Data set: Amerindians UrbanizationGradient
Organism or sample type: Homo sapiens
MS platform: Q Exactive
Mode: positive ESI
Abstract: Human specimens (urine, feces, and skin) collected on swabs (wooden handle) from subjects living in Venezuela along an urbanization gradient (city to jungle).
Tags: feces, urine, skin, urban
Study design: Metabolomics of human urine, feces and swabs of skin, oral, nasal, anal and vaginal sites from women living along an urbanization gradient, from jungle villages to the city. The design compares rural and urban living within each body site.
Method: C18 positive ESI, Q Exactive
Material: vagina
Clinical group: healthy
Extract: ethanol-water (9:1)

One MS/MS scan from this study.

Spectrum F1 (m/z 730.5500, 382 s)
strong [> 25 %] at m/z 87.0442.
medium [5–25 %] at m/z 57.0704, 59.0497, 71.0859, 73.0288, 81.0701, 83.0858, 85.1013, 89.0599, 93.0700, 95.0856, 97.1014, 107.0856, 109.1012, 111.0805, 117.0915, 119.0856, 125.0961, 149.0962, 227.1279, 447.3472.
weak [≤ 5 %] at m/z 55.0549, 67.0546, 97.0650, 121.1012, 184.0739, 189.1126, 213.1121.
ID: Low-mass fragments fit 149.0962 C10H13O+, 119.0856 C9H11+, 117.0915 C6H13O2+, 109.1012 C8H13+, 107.0856 C8H11+, 97.1014 C7H13+, 95.0856 C7H11+, 93.0700 C7H9+, 89.0599 C4H9O2+, 87.0442 C4H7O2+, 85.1013 C6H13+, 83.0858 C6H11+, 81.0701 C6H9+, 73.0288 C3H5O2+, 71.0859 C5H11+, 59.0497 C3H7O+, 57.0704 C4H9+. Tentative formulas, best first: C40H76NO10+, score 0.11.
